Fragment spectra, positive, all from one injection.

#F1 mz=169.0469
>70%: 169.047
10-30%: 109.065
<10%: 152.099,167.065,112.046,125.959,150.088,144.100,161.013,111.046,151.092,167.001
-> Ion formula C6H10NaO4+; adduct and structure open. This ion alone may not settle the call. Observed at 0.8 min.

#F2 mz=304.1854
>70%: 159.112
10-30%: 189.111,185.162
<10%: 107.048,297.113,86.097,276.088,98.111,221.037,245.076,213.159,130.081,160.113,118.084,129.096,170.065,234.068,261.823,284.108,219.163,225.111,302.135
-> Small ions: 86.097 C5H12N+. Observed at 0.9 min.

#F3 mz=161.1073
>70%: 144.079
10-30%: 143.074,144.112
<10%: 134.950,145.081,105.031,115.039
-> Tentative composition C10H13N2+. This ion alone may not settle the call. Observed at 1.2 min.

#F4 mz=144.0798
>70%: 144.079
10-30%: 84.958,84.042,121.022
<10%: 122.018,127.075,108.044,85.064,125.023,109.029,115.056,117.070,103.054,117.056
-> Ion formula C10H10N+; adduct and structure open. This scan alone may not settle the call. Observed at 1.2 min.

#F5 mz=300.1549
>70%: 197.127 [C10H17N2O2+ (C3H5NO3 lost)]
30-70%: 225.124 [C11H17N2O3+ (C2H5NO2 lost)]
10-30%: 198.134,84.044 [C4H6NO+],86.097 [C5H12N+]
<10%: 178.088,226.130,257.248,265.126,281.247,234.062,102.074,203.002,157.133 [C8H17N2O+ (C5H5NO4 lost)],183.081,196.176,246.174,220.118 [C9H18NO5+ (C4H4N2 lost)],283.065,183.115,191.075,218.119
-> Tentative composition C13H22N3O5+. Observed at 1.6 min.

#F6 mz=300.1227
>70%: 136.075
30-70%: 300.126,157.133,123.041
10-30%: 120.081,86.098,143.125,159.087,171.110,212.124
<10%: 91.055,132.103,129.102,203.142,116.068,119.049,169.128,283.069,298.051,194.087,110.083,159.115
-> Small ions: 120.081 C8H10N+, 91.055 C7H7+. Observed at 2.3 min.

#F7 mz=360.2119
>70%: 229.118 [C10H17N2O4+ (C6H13NO2 lost)],201.123 [C9H17N2O3+ (C7H13NO3 lost)]
30-70%: 116.070 [C5H10NO2+],102.056 [C4H8NO2+],171.110,243.136 [C14H17N3O+•],120.079
10-30%: 197.132 [C15H17+ (CH13N3O6 lost)],219.151,358.159,257.171,230.137,129.099,162.089,96.043,342.207,358.134,277.043,102.093,342.168,225.122 [C11H17N2O3+ (C5H13NO3 lost)],84.043
-> Tentative composition C16H30N3O6+. The call may need more than this one scan. Observed at 2.4 min.

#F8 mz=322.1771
>70%: 124.075 [C7H10NO+ (C9H14N2O3 lost)]
10-30%: 120.082 [C8H10N+],154.089,129.103 [C6H13N2O+ (C10H11NO3 lost)],306.135,110.058,148.084,124.991,266.058,150.051 [C3H8N3O4+ (C13H16 lost)],279.151,194.080 [C10H12NO3+ (C6H12N2O lost)],238.023,123.048,171.147
<10%: 186.088 [C7H12N3O3+ (C9H12O lost)],192.115 [C12H16O2+•],108.076,201.091 [C13H13O2+ (C3H11N3O2 lost)],129.992,138.102 [C7H12N3+ (C9H12O4 lost)],202.122 [C13H16NO+ (C3H8N2O3 lost)]
-> Tentative composition C16H24N3O4+. Observed at 2.4 min.

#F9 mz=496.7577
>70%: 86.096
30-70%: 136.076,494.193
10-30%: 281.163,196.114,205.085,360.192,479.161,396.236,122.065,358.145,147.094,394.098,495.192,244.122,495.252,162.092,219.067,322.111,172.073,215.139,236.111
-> Small ions: 136.076 C8H10NO+, 86.096 C5H12N+. Observed at 2.4 min.

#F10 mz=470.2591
>70%: 243.133 [C11H19N2O4+],86.097 [C5H12N+],339.164 [C15H23N4O5+ (C6H13NO2 lost)],84.045
30-70%: 101.073,183.117 [C14H15+],260.161 [C11H22N3O4+],84.081 [C5H10N+]
10-30%: 340.168,356.226,228.133 [C10H18N3O3+],129.065 [C5H9N2O2+],261.138 [C18H17N2+],129.101 [C6H13N2O+],315.126,357.124,239.095 [C15H13NO2+•],467.255,468.132,322.103 [C16H18O7+•],226.090,181.093 [C4H13N4O4+]
-> Ion C21H36N5O7+, likely [M+H]+ of C21H35N5O7; structure open. This scan alone may not settle the call. Observed at 2.6 min.
Candidates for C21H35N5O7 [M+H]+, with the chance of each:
- 9% CC(C)CC(NC(=O)C(CCC(N)=O)NC(=O)C(NC(=O)C1CCC(=O)N1)C(C)C)C(=O)O (in silico)
- 5% CCC(C)C(NC(=O)C(CCC(N)=O)NC(=O)C(NC(=O)C1CCC(=O)N1)C(C)C)C(=O)O (in silico)
- 86% none of these

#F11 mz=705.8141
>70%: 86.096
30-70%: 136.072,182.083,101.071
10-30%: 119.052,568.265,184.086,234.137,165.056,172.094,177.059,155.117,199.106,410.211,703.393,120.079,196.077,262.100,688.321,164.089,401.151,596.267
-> Small ions: 101.071 C4H9N2O+, 86.096 C5H12N+. Observed at 2.6 min.

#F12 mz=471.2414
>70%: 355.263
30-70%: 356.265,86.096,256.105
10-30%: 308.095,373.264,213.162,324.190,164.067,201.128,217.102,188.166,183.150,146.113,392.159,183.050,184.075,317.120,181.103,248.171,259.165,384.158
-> Losses from the precursor: H3PO4 to 373.264. Small ions: 86.096 C5H12N+. Observed at 2.7 min.

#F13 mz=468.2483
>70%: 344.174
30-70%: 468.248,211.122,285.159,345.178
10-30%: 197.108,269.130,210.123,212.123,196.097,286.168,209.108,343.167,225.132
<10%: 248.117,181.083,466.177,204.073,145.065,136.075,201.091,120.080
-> Small ions: 120.080 C8H10N+. Observed at 2.8 min.

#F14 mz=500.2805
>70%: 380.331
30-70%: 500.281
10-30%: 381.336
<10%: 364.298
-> Tentative composition C27H43NNaO4S+. Observed at 3.0 min.

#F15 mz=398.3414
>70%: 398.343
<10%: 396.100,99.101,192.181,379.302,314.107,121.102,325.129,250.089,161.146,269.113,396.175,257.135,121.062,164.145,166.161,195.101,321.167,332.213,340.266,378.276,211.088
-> Tentative composition C27H44NO+. This scan alone may not settle the call. Observed at 3.3 min.

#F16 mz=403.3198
>70%: 385.311 [C26H41O2+ (H2O lost)]
10-30%: 386.314,403.323 [C26H43O3+ (precursor)],401.358
<10%: 367.300 [C26H39O+ (2 H2O lost)],255.215,227.182,119.084 [C9H11+],253.193,205.078,229.194 [C17H25+ (C9H18O3 lost)],349.290 [C26H37+ (3 H2O lost)],109.102 [C8H13+],385.365,159.120,129.091 [C7H13O2+]
-> Ion formula C26H43O3+; adduct and structure open. This scan alone may not settle the call. Observed at 3.4 min.

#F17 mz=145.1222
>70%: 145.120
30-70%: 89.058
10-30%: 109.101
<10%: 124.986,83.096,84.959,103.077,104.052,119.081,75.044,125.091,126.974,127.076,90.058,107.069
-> Losses from the precursor: 2 H2O to 109.101. Small ions: 75.044 C3H7O2+. Observed at 3.5 min.

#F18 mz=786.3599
>70%: 754.332 [C42H48N3O10+ (CH4O lost)]
30-70%: 362.114 [C20H16N3O4+],786.364 [C43H52N3O11+ (precursor)],151.078
10-30%: 347.106,755.330,363.113 [C24H15N2O2+],123.076 [C3H11N2O3+],163.110,107.087,467.178,174.100,361.109,370.125 [C15H20N3O8+],152.079,191.110,219.140,280.108 [C16H14N3O2+],209.129 [C11H17N2O2+],133.064 [C9H9O+],220.103,360.106 [C18H18NO7+]
-> Likely Rifaximin, COC1C=COC2(C)Oc3c(C)c(O)c4c(O)c(c5c(nc6cc(C)ccn65)c4c3C2=O)NC(=O)C(C)=CC=CC(C)C(O)C(C)C(O)C(C)C(OC(C)=O)C1C (C43H51N3O11, [M+H]+). Observed at 3.9 min.
Candidates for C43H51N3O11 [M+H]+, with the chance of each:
- 73% Rifaximin, COC1C=COC2(C)Oc3c(C)c(O)c4c(O)c(c5c(nc6cc(C)ccn65)c4c3C2=O)NC(=O)C(C)=CC=CC(C)C(O)C(C)C(O)C(C)C(OC(C)=O)C1C
- 11% COC1C=COC2(C)Oc3c(C)c(O)c4c(c3C2=O)C(N)=C(Nc2ccccc2)C(=NC(=O)C(C)=CC=CC(C)C(O)C(C)C(O)C(C)C(OC(C)=O)C1C)C4=O
- 4% CCc1ccn2c(c1)nc1c3c4c5cc(O)c3c(O)c(c12)NC(=O)C(C)=CC=CC(C)C(O)C(C)C(O)C(C)C(OC(C)=O)C(C)C(OC)C=COC(C)(O5)C4=O
- 3% COC(=O)C1C(C)C(OC)C=COC2(C)Oc3c(C)c(O)c4c(O)c(c5c(nc6cc(C)ccn65)c4c3C2=O)NC(=O)C(C)=CC=CC(C)C(O)C(C)C(O)C1C
- 9% none of these

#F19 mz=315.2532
>70%: 279.230 [C18H31O2+ (2 H2O lost)]
10-30%: 280.235,113.095,149.058,81.070 [C6H9+]
<10%: 99.081 [C6H11O+],233.231,95.087,261.219,181.155,277.207,123.118 [C9H15+ (C9H20O4 lost)],195.140,297.235,131.108,187.146,158.006,167.140,167.098,281.250,153.025,251.236 [C17H31O+ (CH2O2 + H2O lost)]
-> Ion C18H35O4+, likely [M+H]+ of C18H34O4; structure open. Observed at 4.0 min.

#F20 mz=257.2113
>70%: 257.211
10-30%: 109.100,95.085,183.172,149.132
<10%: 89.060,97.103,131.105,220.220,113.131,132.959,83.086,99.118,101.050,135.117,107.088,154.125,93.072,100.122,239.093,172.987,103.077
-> Tentative composition C15H29O3+. Observed at 4.7 min.

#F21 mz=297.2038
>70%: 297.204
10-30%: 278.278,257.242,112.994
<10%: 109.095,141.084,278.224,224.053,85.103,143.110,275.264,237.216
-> Ion formula C15H30NaO4+; adduct and structure open. This ion alone may not settle the call. Observed at 4.7 min.

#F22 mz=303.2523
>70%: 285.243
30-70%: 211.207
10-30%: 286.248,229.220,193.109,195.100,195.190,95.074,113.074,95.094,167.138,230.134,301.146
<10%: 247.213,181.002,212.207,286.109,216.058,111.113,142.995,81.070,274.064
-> Probably MG 14:0, C17H34O4, as [M+H]+. Observed at 5.5 min.
